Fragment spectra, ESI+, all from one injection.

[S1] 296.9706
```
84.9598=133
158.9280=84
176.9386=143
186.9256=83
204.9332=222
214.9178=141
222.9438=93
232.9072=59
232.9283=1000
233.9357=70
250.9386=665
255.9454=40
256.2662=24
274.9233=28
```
Reads as inorganic or metal-containing ion. (p = 0.80). Elutes at 2.3 min.

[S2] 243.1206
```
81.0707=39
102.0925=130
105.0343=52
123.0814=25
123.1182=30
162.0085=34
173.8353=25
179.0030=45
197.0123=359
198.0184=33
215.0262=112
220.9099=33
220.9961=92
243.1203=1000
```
Small ions: 81.0707 C6H9+. Elutes at 2.3 min.

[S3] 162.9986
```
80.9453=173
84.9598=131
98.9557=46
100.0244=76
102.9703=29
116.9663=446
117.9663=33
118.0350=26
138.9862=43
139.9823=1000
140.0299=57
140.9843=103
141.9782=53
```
Reads as inorganic or metal-containing ion. (p = 0.80). Elutes at 2.3 min.

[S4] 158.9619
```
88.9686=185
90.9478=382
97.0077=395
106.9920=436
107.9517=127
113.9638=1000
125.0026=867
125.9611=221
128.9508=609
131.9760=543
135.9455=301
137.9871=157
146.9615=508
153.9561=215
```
Reads as inorganic or metal-containing ion. (p = 0.80). Elutes at 2.3 min.

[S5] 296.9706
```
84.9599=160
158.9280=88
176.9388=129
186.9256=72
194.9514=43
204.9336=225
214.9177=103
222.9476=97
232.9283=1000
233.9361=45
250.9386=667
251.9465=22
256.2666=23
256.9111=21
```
Reads as inorganic or metal-containing ion. (p = 0.80). Elutes at 2.4 min.

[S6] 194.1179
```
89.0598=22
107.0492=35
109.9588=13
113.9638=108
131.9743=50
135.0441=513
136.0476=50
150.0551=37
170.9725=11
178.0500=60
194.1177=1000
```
Tentative composition C11H16NO2+. (p = 0.79). Elutes at 2.3 min.
Fragment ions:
107.0492 C7H7O+ (loss of C4H9NO)
135.0441 C8H7O2+ (loss of C3H9N)
150.0551 C8H8NO2+ (loss of C3H8)
194.1177 C11H16NO2+ precursor

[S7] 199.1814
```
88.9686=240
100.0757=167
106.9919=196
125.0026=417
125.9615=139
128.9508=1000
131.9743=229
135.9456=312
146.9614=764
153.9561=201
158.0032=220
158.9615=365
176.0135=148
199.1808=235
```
Tentative composition C11H23N2O+. The call may need more than this one scan. Some main peaks are unassigned, so the spectrum may be mixed. Elutes at 2.4 min.

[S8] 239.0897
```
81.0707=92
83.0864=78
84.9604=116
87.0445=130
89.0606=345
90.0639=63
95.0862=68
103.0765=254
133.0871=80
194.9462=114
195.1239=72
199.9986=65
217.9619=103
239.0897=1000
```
The ion is C10H16NaO5+. Another ion of the same compound would help confirm this. Elutes at 2.4 min.

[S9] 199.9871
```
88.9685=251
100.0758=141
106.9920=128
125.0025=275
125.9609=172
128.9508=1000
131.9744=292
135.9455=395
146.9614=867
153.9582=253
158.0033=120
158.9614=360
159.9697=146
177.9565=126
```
Reads as inorganic or metal-containing ion. (p = 0.80). Elutes at 2.4 min.

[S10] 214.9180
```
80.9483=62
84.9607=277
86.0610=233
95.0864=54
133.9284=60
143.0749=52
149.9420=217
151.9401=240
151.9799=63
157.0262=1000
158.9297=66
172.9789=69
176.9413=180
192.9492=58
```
Reads as inorganic or metal-containing ion. (p = 0.80). Elutes at 2.4 min.

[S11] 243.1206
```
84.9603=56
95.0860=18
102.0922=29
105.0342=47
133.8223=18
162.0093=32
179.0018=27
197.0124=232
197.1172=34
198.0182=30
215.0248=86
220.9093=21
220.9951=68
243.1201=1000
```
Small ions: 102.0922 C5H12NO+. Elutes at 2.4 min.

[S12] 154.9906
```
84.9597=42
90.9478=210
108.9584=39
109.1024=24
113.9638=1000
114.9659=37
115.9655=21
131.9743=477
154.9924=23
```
Reads as inorganic or metal-containing ion. (p = 0.80). Elutes at 2.4 min.

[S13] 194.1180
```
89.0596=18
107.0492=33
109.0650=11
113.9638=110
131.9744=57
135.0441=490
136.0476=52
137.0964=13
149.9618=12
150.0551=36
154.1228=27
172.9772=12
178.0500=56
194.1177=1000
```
Tentative composition C11H16NO2+. (p = 0.79). Elutes at 2.4 min.
Fragment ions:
107.0492 C7H7O+ (loss of C4H9NO)
135.0441 C8H7O2+ (loss of C3H9N)
150.0551 C8H8NO2+ (loss of C3H8)
194.1177 C11H16NO2+ precursor

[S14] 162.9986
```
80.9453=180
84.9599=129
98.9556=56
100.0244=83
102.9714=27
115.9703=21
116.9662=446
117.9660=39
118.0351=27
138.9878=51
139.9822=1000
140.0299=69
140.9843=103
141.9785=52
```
Reads as inorganic or metal-containing ion. (p = 0.80). Elutes at 2.4 min.

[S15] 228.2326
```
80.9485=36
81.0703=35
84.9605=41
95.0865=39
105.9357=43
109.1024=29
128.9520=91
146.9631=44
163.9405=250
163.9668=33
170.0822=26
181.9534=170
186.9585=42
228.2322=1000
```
Reads as inorganic or metal-containing ion. (p = 0.80). Elutes at 2.3 min.

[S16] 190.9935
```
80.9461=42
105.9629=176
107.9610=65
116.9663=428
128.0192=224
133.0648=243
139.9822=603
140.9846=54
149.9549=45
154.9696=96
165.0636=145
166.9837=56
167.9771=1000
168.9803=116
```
Reads as inorganic or metal-containing ion. (p = 0.80). Elutes at 2.3 min.

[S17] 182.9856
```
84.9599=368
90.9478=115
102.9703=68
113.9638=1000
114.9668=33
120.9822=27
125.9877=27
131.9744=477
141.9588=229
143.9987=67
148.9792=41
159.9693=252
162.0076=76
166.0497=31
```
Reads as inorganic or metal-containing ion. (p = 0.80). Elutes at 2.4 min.

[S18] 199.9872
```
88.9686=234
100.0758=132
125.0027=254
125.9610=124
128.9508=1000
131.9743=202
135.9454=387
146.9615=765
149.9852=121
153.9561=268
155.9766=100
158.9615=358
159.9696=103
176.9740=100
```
Reads as inorganic or metal-containing ion. (p = 0.80). Elutes at 2.3 min.

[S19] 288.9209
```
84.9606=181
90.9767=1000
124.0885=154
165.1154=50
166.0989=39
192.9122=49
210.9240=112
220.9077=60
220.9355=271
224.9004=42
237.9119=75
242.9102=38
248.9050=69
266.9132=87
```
Reads as inorganic or metal-containing ion. (p = 0.80). Elutes at 2.3 min.

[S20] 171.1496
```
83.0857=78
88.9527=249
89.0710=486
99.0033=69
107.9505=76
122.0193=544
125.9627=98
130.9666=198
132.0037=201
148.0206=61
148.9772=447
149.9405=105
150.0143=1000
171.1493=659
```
Tentative composition C9H19N2O+. Another ion of the same compound would help confirm this. Some main peaks are unassigned, so the spectrum may be mixed. Elutes at 2.3 min.

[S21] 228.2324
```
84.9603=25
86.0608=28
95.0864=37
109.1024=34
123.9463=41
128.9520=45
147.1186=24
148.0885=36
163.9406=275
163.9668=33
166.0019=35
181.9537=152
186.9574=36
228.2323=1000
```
Tentative composition C14H30NO+. This scan alone may not settle the call. Elutes at 2.4 min.

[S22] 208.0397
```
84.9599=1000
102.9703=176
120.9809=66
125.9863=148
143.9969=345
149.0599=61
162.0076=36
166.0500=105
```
Likely calcium adduct ion: CaC7H10N3O2+. (p = 0.80). Elutes at 2.4 min.

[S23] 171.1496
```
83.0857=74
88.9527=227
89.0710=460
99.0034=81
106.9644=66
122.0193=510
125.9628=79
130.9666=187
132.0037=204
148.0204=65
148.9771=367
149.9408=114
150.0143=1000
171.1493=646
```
Tentative composition C9H19N2O+. The call may need more than this one scan. Some main peaks are unassigned, so the spectrum may be mixed. Elutes at 2.4 min.

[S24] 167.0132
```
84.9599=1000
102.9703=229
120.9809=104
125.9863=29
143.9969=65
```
Reads as inorganic or metal-containing ion. (p = 0.80). Elutes at 2.4 min.

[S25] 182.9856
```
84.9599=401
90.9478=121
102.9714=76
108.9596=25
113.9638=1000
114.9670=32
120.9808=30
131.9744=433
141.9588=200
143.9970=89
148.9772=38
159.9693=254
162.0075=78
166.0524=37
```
Reads as inorganic or metal-containing ion. (p = 0.80). Elutes at 2.3 min.

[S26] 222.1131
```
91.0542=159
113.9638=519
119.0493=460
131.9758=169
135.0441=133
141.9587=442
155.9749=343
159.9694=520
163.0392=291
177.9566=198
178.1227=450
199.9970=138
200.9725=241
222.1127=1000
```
Tentative composition C12H16NO3+. Elutes at 2.3 min.

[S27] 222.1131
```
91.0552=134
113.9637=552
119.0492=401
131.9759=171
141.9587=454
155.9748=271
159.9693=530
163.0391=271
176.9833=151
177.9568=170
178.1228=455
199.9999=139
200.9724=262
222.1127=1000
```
The ion is C12H16NO3+. This scan alone may not settle the call. Some main peaks are unassigned, so the spectrum may be mixed. Elutes at 2.4 min.

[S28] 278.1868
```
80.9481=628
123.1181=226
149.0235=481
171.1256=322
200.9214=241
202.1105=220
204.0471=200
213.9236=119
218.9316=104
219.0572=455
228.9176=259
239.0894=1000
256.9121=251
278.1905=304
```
Not annotated. Elutes at 2.3 min.

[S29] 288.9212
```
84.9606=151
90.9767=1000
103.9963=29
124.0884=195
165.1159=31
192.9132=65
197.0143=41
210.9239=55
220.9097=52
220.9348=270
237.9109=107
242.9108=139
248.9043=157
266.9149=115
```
Reads as inorganic or metal-containing ion. (p = 0.80). Elutes at 2.4 min.

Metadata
Organism or sample type: Zea mays
Acquired on: Q-Exactive
Preparation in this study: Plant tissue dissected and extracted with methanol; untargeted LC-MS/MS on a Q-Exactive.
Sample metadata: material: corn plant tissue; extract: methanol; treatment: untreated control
Title: Corn-Bacillus Interaction V
MassIVE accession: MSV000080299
